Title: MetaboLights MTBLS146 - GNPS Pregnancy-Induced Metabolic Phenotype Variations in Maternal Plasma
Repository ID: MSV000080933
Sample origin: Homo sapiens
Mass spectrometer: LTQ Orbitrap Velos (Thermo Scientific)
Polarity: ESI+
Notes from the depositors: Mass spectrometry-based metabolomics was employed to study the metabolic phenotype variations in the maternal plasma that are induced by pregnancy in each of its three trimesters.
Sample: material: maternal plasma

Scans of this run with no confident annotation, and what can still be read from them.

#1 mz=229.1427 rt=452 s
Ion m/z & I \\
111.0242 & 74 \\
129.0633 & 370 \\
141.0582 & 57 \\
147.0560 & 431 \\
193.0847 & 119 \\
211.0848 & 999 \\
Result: Composition C12H21O4+; not identified further. A better scan would help confirm this. Much of the strong signal is not assigned to this ion.

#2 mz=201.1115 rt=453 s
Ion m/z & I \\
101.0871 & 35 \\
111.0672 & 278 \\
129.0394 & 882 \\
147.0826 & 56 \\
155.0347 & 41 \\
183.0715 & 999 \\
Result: Tentative composition C10H17O4+. A better scan would help confirm this. Much of the strong signal is not assigned to this ion.

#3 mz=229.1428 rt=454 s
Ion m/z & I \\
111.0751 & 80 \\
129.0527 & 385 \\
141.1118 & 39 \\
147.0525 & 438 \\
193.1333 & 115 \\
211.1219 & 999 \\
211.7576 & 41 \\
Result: Composition C12H21O4+; not identified further. A better scan would help confirm this. Much of the strong signal is not assigned to this ion.

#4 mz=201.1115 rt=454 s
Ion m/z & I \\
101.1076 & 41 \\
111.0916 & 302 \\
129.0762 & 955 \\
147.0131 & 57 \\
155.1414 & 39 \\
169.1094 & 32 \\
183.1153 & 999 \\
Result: Tentative composition C10H17O4+. A better scan would help confirm this. Much of the strong signal is not assigned to this ion.

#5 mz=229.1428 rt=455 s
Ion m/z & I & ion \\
83.1108 & 42 &  \\
101.1180 & 35 &  \\
111.0887 & 77 &  \\
129.0570 & 379 &  \\
141.0726 & 35 &  \\
147.0565 & 437 &  \\
193.0817 & 120 &  \\
211.1331 & 999 & C12H19O3+ (loss of H2O) \\
Result: Tentative composition C12H21O4+. A better scan would help confirm this.

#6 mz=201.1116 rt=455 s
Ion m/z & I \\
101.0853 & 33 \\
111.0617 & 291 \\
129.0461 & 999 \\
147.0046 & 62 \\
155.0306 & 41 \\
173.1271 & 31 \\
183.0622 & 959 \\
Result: Tentative composition C10H17O4+. A better scan would help confirm this. Much of the strong signal is not assigned to this ion.

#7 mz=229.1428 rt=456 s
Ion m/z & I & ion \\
83.0769 & 54 &  \\
101.1072 & 32 &  \\
111.0763 & 73 &  \\
129.0597 & 402 &  \\
141.1578 & 35 &  \\
147.0482 & 457 &  \\
193.1106 & 113 &  \\
211.1344 & 999 & C12H19O3+ (loss of H2O) \\
Result: Ion C12H21O4+, likely [M+H]+ of C12H20O4; structure open.

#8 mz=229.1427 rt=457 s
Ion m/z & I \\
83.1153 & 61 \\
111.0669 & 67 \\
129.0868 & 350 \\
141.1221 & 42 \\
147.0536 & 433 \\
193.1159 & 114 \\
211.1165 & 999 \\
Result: Tentative composition C12H21O4+. A better scan would help confirm this. Much of the strong signal is not assigned to this ion.

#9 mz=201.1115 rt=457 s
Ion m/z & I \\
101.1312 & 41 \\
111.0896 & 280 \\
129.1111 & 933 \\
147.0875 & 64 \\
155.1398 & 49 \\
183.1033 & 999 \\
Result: Tentative composition C10H17O4+. A better scan would help confirm this.

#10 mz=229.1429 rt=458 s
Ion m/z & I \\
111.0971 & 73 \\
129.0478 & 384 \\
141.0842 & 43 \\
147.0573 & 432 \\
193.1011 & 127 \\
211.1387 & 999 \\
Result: Tentative composition C12H21O4+. A better scan would help confirm this. Much of the strong signal is not assigned to this ion.

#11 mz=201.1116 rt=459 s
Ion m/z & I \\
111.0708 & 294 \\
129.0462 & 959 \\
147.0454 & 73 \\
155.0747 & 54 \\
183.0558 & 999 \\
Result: Tentative composition C10H17O4+. A better scan would help confirm this. Much of the strong signal is not assigned to this ion.

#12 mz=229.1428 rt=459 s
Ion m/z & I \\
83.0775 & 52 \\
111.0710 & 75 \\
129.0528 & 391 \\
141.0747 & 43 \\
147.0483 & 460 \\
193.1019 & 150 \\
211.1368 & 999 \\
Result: Tentative composition C12H21O4+. A better scan would help confirm this. Much of the strong signal is not assigned to this ion.

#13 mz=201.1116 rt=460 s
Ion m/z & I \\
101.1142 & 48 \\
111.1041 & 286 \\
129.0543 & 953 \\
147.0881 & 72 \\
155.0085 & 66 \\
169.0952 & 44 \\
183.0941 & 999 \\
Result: Tentative composition C10H17O4+. A better scan would help confirm this. Much of the strong signal is not assigned to this ion.

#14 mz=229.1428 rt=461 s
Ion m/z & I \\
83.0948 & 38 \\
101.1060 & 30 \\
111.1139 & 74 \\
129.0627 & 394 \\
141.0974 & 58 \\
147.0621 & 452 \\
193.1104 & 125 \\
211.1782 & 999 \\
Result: Composition C12H21O4+; not identified further. A better scan would help confirm this. Much of the strong signal is not assigned to this ion.

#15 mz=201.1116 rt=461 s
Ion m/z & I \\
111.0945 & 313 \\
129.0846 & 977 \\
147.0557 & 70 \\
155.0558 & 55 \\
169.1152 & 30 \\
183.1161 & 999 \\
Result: Tentative composition C10H17O4+. A better scan would help confirm this. Much of the strong signal is not assigned to this ion.
